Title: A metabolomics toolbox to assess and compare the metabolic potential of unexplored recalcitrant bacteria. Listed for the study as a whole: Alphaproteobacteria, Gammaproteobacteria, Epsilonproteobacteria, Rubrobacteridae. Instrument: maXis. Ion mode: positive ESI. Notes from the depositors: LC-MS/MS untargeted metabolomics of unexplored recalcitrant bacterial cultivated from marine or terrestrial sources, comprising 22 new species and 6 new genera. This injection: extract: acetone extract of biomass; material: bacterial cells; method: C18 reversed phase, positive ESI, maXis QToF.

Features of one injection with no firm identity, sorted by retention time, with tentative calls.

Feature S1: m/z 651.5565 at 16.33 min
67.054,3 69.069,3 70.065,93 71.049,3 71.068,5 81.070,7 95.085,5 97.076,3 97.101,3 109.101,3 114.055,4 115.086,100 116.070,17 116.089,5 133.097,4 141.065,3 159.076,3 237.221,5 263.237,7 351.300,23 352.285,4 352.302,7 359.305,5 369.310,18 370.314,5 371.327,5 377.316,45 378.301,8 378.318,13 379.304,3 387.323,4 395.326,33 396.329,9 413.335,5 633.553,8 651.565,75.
Fragments with one fitting formula: 116.070 C5H10NO2+, 115.086 C5H11N2O+, 95.085 C7H11+, 81.070 C6H9+, 70.065 C4H8N+. Possible markers: 70.065 (proline immonium).

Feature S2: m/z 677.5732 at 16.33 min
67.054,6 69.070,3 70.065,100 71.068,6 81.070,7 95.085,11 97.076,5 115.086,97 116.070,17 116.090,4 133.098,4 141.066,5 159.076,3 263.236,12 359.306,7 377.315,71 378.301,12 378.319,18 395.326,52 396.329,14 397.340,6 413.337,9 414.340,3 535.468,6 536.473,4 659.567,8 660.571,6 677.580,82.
Fragments with one fitting formula: 116.070 C5H10NO2+, 115.086 C5H11N2O+, 95.085 C7H11+, 81.070 C6H9+, 70.065 C4H8N+, 67.054 C5H7+. Possible markers: 70.065 (proline immonium).

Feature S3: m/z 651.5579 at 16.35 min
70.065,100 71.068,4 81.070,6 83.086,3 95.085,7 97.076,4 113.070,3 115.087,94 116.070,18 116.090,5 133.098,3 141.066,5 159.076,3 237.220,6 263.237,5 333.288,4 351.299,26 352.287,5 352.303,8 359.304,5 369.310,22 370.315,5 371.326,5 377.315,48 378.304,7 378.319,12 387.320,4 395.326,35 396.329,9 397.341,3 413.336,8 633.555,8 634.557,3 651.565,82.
Fragments with one fitting formula: 116.070 C5H10NO2+, 115.087 C5H11N2O+, 95.085 C7H11+, 81.070 C6H9+, 70.065 C4H8N+. Possible markers: 70.065 (proline immonium).

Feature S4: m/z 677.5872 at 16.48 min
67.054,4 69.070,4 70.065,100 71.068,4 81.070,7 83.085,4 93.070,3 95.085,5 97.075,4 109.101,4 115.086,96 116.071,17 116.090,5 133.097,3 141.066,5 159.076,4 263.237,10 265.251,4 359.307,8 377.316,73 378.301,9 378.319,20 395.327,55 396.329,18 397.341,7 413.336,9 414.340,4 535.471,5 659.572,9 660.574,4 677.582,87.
Ion formula probably C41H77N2O5+. A better scan would help confirm this. (p = 0.76).
Chance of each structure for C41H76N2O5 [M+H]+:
  CCCCCCCCC=CCCCCCCCC(=O)OC(C=CCCCCCCCC)CCCCCCC(=O)NC(CCCN)C(=O)O, p=24%
  none of these, p=76%
Peak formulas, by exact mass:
  677.582: C41H77N2O5+ precursor
  659.572: C41H75N2O4+ loss of H2O
  535.471: C34H63O4+ loss of C7H14N2O
  413.336: C23H45N2O4+
  397.341: C23H45N2O3+
  395.327: C23H43N2O3+
  378.301: C23H40NO3+
  377.316: C23H41N2O2+
  359.307: C23H39N2O+
  263.237: C18H31O+
  141.066: C6H9N2O2+
  116.071: C5H10NO2+
  115.086: C5H11N2O+
  97.075: C5H9N2+
  95.085: C7H11+
  81.070: C6H9+
  70.065: C4H8N+
  67.054: C5H7+

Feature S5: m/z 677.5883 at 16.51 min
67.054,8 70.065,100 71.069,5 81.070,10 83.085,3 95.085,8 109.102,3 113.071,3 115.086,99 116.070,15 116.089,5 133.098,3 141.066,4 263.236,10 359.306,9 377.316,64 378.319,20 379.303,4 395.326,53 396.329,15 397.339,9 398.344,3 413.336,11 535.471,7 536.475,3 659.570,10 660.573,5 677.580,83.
Fragments with one fitting formula: 116.070 C5H10NO2+, 115.086 C5H11N2O+, 95.085 C7H11+, 81.070 C6H9+, 70.065 C4H8N+, 67.054 C5H7+. Possible markers: 70.065 (proline immonium).

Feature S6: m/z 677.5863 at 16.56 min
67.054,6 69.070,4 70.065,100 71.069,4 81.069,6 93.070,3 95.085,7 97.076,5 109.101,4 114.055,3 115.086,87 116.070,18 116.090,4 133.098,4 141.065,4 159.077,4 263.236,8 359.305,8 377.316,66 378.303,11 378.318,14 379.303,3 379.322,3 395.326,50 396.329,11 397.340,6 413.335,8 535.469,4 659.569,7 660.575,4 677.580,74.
Fragments with one fitting formula: 116.070 C5H10NO2+, 115.086 C5H11N2O+, 97.076 C5H9N2+, 95.085 C7H11+, 81.069 C6H9+, 70.065 C4H8N+, 67.054 C5H7+. Possible markers: 70.065 (proline immonium).

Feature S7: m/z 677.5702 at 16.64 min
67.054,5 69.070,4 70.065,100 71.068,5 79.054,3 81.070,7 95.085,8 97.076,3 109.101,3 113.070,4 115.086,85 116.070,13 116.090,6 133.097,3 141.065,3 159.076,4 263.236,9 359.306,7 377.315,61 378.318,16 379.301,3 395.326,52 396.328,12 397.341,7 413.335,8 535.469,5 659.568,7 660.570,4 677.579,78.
Fragments with one fitting formula: 116.070 C5H10NO2+, 115.086 C5H11N2O+, 95.085 C7H11+, 81.070 C6H9+, 70.065 C4H8N+. Possible markers: 70.065 (proline immonium).

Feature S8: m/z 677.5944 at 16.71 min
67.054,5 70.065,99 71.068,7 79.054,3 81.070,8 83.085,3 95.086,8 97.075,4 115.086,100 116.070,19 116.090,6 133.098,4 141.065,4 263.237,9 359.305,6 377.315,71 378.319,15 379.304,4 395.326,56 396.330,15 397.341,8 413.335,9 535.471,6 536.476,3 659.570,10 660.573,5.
Fragments with one fitting formula: 116.070 C5H10NO2+, 115.086 C5H11N2O+, 95.086 C7H11+, 81.070 C6H9+, 70.065 C4H8N+. Possible markers: 70.065 (proline immonium).
